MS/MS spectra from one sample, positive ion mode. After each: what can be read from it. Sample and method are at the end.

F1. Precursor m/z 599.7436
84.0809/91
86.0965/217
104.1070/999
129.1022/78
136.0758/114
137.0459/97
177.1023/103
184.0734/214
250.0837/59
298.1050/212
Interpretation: Low-mass fragments fit 136.0758 C8H10NO+, 104.1070 C5H14NO+, 86.0965 C5H12N+, 84.0809 C5H10N+. Formula: undetermined. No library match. Retention 0.4 min.

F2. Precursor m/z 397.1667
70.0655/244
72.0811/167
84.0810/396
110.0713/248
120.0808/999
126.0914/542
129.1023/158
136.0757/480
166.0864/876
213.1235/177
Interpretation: Low-mass fragments fit 120.0808 C8H10N+, 84.0810 C5H10N+, 72.0811 C4H10N+, 70.0655 C4H8N+. Formula: undetermined. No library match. Retention 0.5 min.

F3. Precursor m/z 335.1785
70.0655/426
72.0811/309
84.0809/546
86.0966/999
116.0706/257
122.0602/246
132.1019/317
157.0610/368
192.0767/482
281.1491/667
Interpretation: Low-mass fragments fit 116.0706 C5H10NO2+, 86.0966 C5H12N+, 84.0809 C5H10N+, 72.0811 C4H10N+, 70.0655 C4H8N+. Formula: undetermined. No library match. Retention 0.7 min.

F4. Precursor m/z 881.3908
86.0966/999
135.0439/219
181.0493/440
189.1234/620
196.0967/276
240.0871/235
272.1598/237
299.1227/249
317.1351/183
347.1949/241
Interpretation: Low-mass fragments fit 86.0966 C5H12N+. Formula: undetermined. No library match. Retention 0.7 min.

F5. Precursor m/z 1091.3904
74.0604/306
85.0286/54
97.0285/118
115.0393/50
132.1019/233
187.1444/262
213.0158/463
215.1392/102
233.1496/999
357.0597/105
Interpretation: Low-mass fragments fit 85.0286 C4H5O2+, 74.0604 C3H8NO+. Formula: undetermined. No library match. Retention 0.7 min.

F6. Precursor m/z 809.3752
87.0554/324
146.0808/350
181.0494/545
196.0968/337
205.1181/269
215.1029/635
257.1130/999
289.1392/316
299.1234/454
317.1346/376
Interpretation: Low-mass fragments fit 146.0808 C6H12NO3+, 87.0554 C3H7N2O+. Formula: undetermined. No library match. Retention 0.7 min.

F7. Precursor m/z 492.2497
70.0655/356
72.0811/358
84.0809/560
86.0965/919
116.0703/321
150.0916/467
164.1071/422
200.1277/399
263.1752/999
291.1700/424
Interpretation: Low-mass fragments fit 150.0916 C9H12NO+, 116.0703 C5H10NO2+, 86.0965 C5H12N+, 84.0809 C5H10N+, 72.0811 C4H10N+, 70.0655 C4H8N+. Tentative formulas, best first: C28H34N3O5+ (95% of fragment height). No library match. Retention 0.7 min.

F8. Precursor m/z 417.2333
70.0655/269 (C4H8N+)
72.0811/770 (C4H10N+)
84.0446/134 (C4H6NO+)
84.0809/376 (C5H10N+)
86.0966/999 (C5H12N+)
116.0707/213 (C5H10NO2+)
129.1022/399 (C6H13N2O+)
132.0657/150 (C5H10NO3+)
156.0772/152 (C6H10N3O2+)
185.1648/245 (C10H21N2O+)
Interpretation: C18H33N4O7+; most likely C18H32N4O7 as [M+H]+. No structure assigned. This scan alone may not settle the call. (p = 0.83). Retention 0.8 min.

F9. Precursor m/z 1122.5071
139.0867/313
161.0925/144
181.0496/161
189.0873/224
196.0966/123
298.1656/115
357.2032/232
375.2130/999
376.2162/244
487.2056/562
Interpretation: Formula: undetermined. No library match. Retention 1.7 min.

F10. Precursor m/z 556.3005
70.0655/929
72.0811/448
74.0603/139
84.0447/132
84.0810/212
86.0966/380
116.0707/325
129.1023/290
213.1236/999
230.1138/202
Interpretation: Low-mass fragments fit 116.0707 C5H10NO2+, 86.0966 C5H12N+, 84.0810 C5H10N+, 84.0447 C4H6NO+, 74.0603 C3H8NO+, 72.0811 C4H10N+, 70.0655 C4H8N+. Formula: undetermined. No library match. Retention 1.8 min.

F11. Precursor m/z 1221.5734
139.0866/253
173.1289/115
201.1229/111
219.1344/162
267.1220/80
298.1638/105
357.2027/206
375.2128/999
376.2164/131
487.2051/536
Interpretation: Formula: undetermined. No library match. Retention 1.9 min.

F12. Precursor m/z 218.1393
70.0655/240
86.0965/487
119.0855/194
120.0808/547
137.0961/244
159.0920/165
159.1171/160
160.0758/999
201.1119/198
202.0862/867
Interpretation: Ion formula probably C10H20NO4+. This scan alone may not settle the call. Retention 2.0 min.

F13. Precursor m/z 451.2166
70.0655/566 (C4H8N+)
72.0811/794 (C4H10N+)
84.0810/301 (C5H10N+)
86.0966/999 (C5H12N+)
116.0707/284 (C5H10NO2+)
120.0808/394 (C8H10N+)
129.1023/275 (C6H13N2O+)
143.1179/408 (C7H15N2O+)
166.0864/236 (C9H12NO2+)
171.1127/236 (C8H15N2O2+)
Interpretation: Ion formula probably C21H31N4O7+. (p = 0.69). Retention 2.2 min.

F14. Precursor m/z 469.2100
70.0655/657 (C4H8N+)
72.0811/543 (C4H10N+)
84.0809/544 (C5H10N+)
86.0965/999 (C5H12N+)
116.0707/413 (C5H10NO2+)
120.0808/293 (C8H10N+)
129.1022/402 (C6H13N2O+)
130.0651/387 (C9H8N+)
159.0918/580 (C10H11N2+)
288.1339/232 (C15H18N3O3+)
Interpretation: [M+H]+ of C24H28N4O6; probably CC(O)C(NC(=O)C(N)Cc1c[nH]c2ccccc12)C(=O)NC(Cc1ccc(O)cc1)C(=O)O or a near isomer. (p = 0.74). Retention 2.3 min.
Chance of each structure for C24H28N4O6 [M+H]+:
  CC(O)C(NC(=O)C(N)Cc1c[nH]c2ccccc12)C(=O)NC(Cc1ccc(O)cc1)C(=O)O: 74%
  other: 26%

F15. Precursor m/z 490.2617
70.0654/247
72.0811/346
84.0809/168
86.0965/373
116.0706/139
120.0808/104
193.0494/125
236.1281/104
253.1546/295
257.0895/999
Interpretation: Low-mass fragments fit 120.0808 C8H10N+, 116.0706 C5H10NO2+, 86.0965 C5H12N+, 84.0809 C5H10N+, 72.0811 C4H10N+, 70.0654 C4H8N+. Formula: undetermined. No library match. Retention 2.4 min.

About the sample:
Organism: Mus musculus
Acquired on: Q Exactive
Study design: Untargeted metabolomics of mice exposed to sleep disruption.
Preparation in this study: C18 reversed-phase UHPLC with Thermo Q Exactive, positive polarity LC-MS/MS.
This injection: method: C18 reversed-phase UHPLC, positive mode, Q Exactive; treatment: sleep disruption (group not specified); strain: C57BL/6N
Project: ONR MouseStudy
Keywords: Sleep disruption
Repository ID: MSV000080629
